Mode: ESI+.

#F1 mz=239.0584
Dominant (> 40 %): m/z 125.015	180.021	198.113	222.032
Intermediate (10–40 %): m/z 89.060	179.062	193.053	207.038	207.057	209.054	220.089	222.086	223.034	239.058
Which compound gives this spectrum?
Tentative composition C11H12ClN2O2+. (p = 0.82). Observed at 180 s.
Peak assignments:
- m/z 125.015 C7H6Cl+
- m/z 180.021 C9H7ClNO+ loss of C2H5NO
- m/z 193.053 C10H10ClN2+ loss of CH2O2
- m/z 222.032 C11H9ClNO2+ loss of NH3
- m/z 239.058 precursor
Possible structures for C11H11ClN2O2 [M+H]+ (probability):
- NC(Cc1c[nH]c2cc(Cl)ccc12)C(=O)O, p=15%
- NC(Cc1c[nH]c2c(Cl)cccc12)C(=O)O, p=5%
- 2-amino-3-(4-chloro-1H-indol-3-yl)propanoic acid, NC(Cc1c[nH]c2cccc(Cl)c12)C(=O)O, p=4%
- something else, p=76%

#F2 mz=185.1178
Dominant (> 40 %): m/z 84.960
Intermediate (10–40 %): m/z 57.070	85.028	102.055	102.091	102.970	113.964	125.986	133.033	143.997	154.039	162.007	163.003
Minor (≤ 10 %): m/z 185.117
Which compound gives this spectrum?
Tentative composition C10H17O3+. Some main peaks are unassigned, so the spectrum may be mixed. Observed at 185 s.

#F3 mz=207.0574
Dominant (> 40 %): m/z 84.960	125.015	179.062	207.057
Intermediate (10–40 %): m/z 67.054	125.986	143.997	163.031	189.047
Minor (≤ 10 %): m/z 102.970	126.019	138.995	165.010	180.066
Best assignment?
Ion formula C12H12ClO+; adduct and structure open. A better scan would help confirm this. (p = 0.97). Observed at 185 s.
Peak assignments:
- m/z 67.054 C5H7+
- m/z 125.015 C7H6Cl+ loss of C5H6O
- m/z 125.986 C6H3ClO+•
- m/z 138.995 C7H4ClO+ loss of C5H8
- m/z 163.031 C10H8Cl+ loss of C2H4O
- m/z 165.010 C9H6ClO+ loss of C3H6
- m/z 179.062 C11H12Cl+ loss of CO
- m/z 189.047 C12H10Cl+ loss of H2O
- m/z 207.057 precursor
Possible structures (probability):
- 2-(2-chlorophenyl)-2-hydroxycyclohexan-1-one, O=C1CCCCC1(O)c1ccccc1Cl as [M+H-H2O]+, p=20%
- 2-(4-chlorophenyl)cyclohex-2-en-1-one, O=C1CCCC=C1c1ccc(Cl)cc1 as [M+H]+, p=4%
- 2-[(2-chlorophenyl)methylidene]cyclopentan-1-one, O=C1CCCC1=Cc1ccccc1Cl as [M+H]+, p=3%
- something else, p=73%

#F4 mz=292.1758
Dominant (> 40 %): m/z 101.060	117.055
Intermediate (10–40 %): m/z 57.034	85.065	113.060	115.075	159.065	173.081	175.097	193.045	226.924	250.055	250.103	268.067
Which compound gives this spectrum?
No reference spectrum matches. Formula candidates: C13H26NO6+ 0.27. Low-mass fragments fit 159.065 C7H11O4+, 117.055 C5H9O3+, 115.075 C6H11O2+, 113.060 C6H9O2+, 101.060 C5H9O2+, 85.065 C5H9O+, 57.034 C3H5O+. Observed at 189 s.

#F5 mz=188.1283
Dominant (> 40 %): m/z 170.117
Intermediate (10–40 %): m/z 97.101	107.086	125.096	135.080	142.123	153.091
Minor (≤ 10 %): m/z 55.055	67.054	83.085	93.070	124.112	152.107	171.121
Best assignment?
[M+H]+ of C9H17NO3; best candidate, uncertain: 9-amino-9-oxononanoic acid, NC(=O)CCCCCCCC(=O)O. Class: Fatty Acyls. (p = 0.52). Observed at 189 s.
Peak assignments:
- m/z 67.054 C5H7+
- m/z 83.085 C6H11+
- m/z 97.101 C7H13+ loss of C2H5NO3
- m/z 107.086 C8H11+ loss of CH7NO3
- m/z 124.112 C8H14N+ loss of CH2O2 + H2O
- m/z 125.096 C8H13O+ loss of CH5NO2
- m/z 135.080 C9H11O+ loss of 2 H2O + NH3
- m/z 142.123 C8H16NO+ loss of CH2O2
- m/z 152.107 C9H14NO+ loss of 2 H2O
- m/z 153.091 C9H13O2+ loss of H2O + NH3
- m/z 170.117 C9H16NO2+ loss of H2O
Possible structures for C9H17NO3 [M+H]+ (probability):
- 9-amino-9-oxononanoic acid, NC(=O)CCCCCCCC(=O)O, p=52%
- 8-amino-7-oxononanoic acid, CC(N)C(=O)CCCCCC(=O)O, p=7%
- 8-amino-2-methyl-8-oxooctanoic acid, CC(CCCCCC(N)=O)C(=O)O, p=5%
- something else, p=36%

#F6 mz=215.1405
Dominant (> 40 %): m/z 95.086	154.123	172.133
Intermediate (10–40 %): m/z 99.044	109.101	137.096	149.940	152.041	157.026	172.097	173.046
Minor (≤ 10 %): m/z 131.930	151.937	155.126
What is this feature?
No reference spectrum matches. No formula scored well. Low-mass fragments fit 172.133 C9H18NO2+, 172.097 C8H14NO3+, 154.123 C9H16NO+, 137.096 C9H13O+, 109.101 C8H13+, 99.044 C5H7O2+, 95.086 C7H11+. Observed at 191 s.

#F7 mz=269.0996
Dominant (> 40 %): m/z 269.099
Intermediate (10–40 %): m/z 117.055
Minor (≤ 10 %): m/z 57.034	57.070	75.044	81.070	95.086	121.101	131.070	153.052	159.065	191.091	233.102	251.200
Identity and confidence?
Tentative composition C17H17OS+. The call may need more than this one scan. Observed at 194 s.

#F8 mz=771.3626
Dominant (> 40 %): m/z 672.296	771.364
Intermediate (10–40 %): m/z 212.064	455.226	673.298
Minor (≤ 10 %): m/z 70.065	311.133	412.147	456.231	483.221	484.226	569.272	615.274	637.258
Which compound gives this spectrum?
Ion C34H52N8NaO11+, likely [M+Na]+ of C34H52N8O11; structure open. Another ion of the same compound would help confirm this. (p = 0.80). Observed at 199 s.
Peak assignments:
- m/z 70.065 C4H8N+
- m/z 212.064 C6H11N3NaO4+
- m/z 672.296 C29H43N7NaO10+ loss of C5H9NO
- m/z 771.364 precursor

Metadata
Sample origin: Baboon
MS platform: Q Exactive
Preparation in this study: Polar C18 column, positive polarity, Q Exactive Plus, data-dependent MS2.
Study design: Untargeted LC-MS/MS profiling of baboon blood samples run in positive mode with a pooled QC.
Sample: material: blood; method: Polar C18, positive polarity, Q Exactive Plus, ddMS2
Project: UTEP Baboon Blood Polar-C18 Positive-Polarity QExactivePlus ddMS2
